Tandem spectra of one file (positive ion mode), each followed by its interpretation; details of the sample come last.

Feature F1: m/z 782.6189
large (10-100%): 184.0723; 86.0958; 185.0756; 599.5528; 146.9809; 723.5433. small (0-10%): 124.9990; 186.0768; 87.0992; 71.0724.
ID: Tentative composition C43H87N2NaO6P+. What was isolated is the M+1 isotope of that ion. Estimated probability 0.83. Eluted at 993 s.

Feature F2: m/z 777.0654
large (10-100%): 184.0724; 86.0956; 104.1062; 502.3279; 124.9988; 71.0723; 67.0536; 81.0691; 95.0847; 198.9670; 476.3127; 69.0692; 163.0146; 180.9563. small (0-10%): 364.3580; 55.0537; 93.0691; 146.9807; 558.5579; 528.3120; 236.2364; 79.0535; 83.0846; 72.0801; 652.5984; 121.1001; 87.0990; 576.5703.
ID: Fragments with one fitting formula: 121.1001 C9H13+, 104.1062 C5H14NO+, 95.0847 C7H11+, 93.0691 C7H9+, 86.0956 C5H12N+, 83.0846 C6H11+, 81.0691 C6H9+, 79.0535 C6H7+, 72.0801 C4H10N+, 69.0692 C5H9+, 67.0536 C5H7+, 55.0537 C4H7+. Possible markers: 104.1062 (choline). Eluted at 993 s.

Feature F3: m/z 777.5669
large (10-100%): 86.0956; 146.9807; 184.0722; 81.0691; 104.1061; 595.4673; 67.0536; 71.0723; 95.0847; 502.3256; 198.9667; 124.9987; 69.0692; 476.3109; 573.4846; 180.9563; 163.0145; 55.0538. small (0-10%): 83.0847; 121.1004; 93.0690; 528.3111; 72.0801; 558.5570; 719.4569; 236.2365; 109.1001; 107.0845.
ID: Fragments with one fitting formula: 121.1004 C9H13+, 109.1001 C8H13+, 107.0845 C8H11+, 104.1061 C5H14NO+, 95.0847 C7H11+, 93.0690 C7H9+, 86.0956 C5H12N+, 83.0847 C6H11+, 81.0691 C6H9+, 72.0801 C4H10N+, 69.0692 C5H9+, 67.0536 C5H7+, 55.0538 C4H7+. Possible markers: 104.1061 (choline). Eluted at 993 s.

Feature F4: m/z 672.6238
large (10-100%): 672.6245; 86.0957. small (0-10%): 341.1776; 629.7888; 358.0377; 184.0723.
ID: The ion is C42H83NNaO3+. Another ion of the same compound would help confirm this. Eluted at 1000 s.

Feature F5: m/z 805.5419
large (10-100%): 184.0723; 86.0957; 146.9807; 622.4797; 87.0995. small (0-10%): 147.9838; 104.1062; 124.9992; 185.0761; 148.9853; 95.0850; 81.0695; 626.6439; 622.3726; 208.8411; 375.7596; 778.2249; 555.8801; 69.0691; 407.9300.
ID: Fragments with one fitting formula: 104.1062 C5H14NO+, 95.0850 C7H11+, 86.0957 C5H12N+, 81.0695 C6H9+, 69.0691 C5H9+. Eluted at 1002 s.

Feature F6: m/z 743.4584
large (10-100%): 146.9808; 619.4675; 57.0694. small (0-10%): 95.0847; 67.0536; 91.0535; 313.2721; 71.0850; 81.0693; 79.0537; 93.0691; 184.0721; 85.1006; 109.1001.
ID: Tentative composition C41H69NaO8P+. Another ion of the same compound would help confirm this. Estimated probability 0.77. Eluted at 1003 s.
Peaks: 57.0694 C4H9+; 67.0536 C5H7+; 71.0850 C5H11+; 79.0537 C6H7+; 81.0693 C6H9+; 85.1006 C6H13+; 91.0535 C7H7+; 93.0691 C7H9+; 95.0847 C7H11+; 109.1001 C8H13+; 146.9808 C2H5NaO4P+; 313.2721 C19H37O3+

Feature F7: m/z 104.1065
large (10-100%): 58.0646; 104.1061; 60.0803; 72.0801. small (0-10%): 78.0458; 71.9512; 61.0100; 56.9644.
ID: [M]+ of C5H14NO; a weak lead is Choline, C[N+](C)(C)CCO or something close to it. Class: Organonitrogen compounds. Estimated probability 0.61. Eluted at 1008 s.
Peaks: 58.0646 C3H8N+; 60.0803 C3H10N+; 72.0801 C4H10N+; 104.1061 C5H14NO+ (precursor)
Chance of each structure for C5H14NO [M]+: Choline, C[N+](C)(C)CCO 0.45; something else 0.55

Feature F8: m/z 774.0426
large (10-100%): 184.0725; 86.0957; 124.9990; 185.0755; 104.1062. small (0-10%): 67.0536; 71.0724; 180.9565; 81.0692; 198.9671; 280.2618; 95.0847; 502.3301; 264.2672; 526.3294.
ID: Fragments with one fitting formula: 104.1062 C5H14NO+, 86.0957 C5H12N+, 81.0692 C6H9+, 67.0536 C5H7+. Eluted at 1009 s.

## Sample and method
Source: Homo sapiens
Acquired on: Orbitrap Fusion Lumos
Method: C18 HSS T3, positive mode
Material: plasma (NIST RM 8231 suite)
Group: suite 2 material A
Extract: cold ethanol protein precipitation
Project: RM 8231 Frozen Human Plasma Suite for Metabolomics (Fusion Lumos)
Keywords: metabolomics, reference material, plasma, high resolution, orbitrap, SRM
